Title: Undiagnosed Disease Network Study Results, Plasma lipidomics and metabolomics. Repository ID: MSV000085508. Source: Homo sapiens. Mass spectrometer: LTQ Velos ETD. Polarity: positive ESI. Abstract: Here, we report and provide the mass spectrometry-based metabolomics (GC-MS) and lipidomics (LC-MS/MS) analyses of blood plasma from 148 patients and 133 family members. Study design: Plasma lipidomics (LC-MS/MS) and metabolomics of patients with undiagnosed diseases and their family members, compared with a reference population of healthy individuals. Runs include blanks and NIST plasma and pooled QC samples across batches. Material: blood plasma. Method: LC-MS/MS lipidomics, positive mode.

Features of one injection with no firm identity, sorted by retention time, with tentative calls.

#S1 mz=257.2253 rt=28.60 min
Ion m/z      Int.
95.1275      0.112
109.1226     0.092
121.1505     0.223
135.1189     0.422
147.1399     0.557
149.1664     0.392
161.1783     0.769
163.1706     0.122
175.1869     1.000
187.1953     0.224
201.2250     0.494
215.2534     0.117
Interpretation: Ion formula C19H29+; adduct and structure open. This scan alone may not settle the call. Some main peaks are unassigned, so the spectrum may be mixed.

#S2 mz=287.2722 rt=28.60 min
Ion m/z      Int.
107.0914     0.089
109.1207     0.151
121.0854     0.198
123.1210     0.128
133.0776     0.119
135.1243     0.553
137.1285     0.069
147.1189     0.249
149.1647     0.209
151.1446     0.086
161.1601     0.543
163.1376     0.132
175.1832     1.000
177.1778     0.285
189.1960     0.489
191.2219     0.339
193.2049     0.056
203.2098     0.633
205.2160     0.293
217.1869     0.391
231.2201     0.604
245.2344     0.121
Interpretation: Ion formula C21H35+; adduct and structure open. This scan alone may not settle the call. Some main peaks are unassigned, so the spectrum may be mixed.

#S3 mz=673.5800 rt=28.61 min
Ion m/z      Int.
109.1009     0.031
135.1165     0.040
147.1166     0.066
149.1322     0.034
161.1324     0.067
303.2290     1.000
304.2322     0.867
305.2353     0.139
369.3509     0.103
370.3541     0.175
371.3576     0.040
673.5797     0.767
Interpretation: By mass alone: 161.1324 C12H17+, 147.1166 C11H15+. Formula: undetermined. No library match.

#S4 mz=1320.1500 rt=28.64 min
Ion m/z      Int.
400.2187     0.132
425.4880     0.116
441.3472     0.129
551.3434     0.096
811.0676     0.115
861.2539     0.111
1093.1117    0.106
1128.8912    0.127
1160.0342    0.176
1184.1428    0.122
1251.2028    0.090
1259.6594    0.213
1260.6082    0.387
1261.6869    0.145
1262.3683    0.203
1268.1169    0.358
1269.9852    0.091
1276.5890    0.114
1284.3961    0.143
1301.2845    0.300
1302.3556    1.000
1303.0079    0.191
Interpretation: Ion formula C90H152NaO4+; adduct and structure open. Another ion of the same compound would help confirm this.

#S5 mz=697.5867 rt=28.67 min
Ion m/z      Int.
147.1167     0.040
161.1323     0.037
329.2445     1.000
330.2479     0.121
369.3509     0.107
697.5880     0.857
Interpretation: Likely formula C47H78O2 ([M+Na]+, ion C47H78NaO2+).
Fragment ions: 697.5880 precursor; 369.3509 C27H45+; 329.2445 C20H34NaO2+

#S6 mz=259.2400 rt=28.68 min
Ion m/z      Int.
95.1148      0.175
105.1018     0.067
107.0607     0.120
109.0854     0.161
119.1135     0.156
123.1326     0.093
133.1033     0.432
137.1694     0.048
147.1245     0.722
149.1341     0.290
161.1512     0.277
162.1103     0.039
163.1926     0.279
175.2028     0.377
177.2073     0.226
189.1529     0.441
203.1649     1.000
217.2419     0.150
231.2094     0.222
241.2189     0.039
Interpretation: Ion formula C19H31+; adduct and structure open. This scan alone may not settle the call. Some main peaks are unassigned, so the spectrum may be mixed.

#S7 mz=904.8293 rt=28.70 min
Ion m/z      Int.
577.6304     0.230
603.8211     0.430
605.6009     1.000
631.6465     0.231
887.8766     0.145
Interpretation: Ion formula C57H110NO6+; adduct and structure open. This scan alone may not settle the call.

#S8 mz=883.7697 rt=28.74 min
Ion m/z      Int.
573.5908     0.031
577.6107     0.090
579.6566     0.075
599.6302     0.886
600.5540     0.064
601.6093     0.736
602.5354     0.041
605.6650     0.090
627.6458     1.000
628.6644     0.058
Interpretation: Ion formula C55H104NaO6+; adduct and structure open. This scan alone may not settle the call.

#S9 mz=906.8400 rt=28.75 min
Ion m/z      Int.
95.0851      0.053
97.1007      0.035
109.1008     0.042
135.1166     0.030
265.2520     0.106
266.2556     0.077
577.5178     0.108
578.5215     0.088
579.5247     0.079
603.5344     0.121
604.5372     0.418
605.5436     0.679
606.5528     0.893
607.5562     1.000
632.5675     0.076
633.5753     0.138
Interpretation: Ion formula probably C57H110NO6+. What was isolated is the M+2 isotope of that ion.

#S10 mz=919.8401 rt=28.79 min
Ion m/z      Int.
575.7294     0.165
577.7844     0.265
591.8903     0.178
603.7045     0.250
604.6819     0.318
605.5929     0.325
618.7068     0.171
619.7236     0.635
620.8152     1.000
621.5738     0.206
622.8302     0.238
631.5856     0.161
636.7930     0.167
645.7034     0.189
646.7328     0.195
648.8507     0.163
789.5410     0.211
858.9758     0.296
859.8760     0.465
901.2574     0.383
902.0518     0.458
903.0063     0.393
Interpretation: Ion formula probably C57H111N2O6+. Another ion of the same compound would help confirm this.

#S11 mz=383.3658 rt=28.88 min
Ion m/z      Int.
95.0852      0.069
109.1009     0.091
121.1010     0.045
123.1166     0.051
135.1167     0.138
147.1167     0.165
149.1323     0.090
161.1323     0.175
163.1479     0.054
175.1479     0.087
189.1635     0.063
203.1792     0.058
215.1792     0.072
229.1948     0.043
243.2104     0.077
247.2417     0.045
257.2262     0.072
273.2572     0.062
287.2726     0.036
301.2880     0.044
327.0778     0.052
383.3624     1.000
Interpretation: Tentative formulas, best first: C28H47+, score 0.89. Under C28H47+: main product ions: 301.2880 C22H37+, 287.2726 C21H35+, 273.2572 C20H33+, 257.2262 C19H29+, 247.2417 C18H31+, 243.2104 C18H27+, 229.1948 C17H25+, 215.1792 C16H23+, 203.1792 C15H23+, 189.1635 C14H21+, 175.1479 C13H19+, 163.1479 C12H19+, 161.1323 C12H17+, 149.1323 C11H17+, 147.1167 C11H15+, 135.1167 C10H15+, 123.1166 C9H15+, 121.1010 C9H13+, 109.1009 C8H13+, 95.0852 C7H11+. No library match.

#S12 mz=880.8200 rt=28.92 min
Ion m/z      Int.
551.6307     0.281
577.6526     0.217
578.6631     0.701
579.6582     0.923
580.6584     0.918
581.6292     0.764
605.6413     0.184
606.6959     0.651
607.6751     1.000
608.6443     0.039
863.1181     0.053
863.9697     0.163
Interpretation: Ion formula probably C55H108NO6+. What was isolated is the M+2 isotope of that ion.

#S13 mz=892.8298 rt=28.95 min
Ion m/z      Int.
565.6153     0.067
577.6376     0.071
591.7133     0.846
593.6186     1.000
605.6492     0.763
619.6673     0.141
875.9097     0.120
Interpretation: Ion formula C56H110NO6+; adduct and structure open. This scan alone may not settle the call.

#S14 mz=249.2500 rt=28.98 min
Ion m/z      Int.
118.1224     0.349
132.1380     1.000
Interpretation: Formula: undetermined. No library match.

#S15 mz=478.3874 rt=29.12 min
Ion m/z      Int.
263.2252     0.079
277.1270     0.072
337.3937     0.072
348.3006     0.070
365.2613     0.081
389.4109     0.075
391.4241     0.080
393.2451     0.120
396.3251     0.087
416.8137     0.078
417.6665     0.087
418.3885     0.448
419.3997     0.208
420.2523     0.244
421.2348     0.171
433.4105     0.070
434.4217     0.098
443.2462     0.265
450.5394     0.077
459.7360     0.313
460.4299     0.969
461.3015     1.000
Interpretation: Ion formula probably C29H52NO4+.
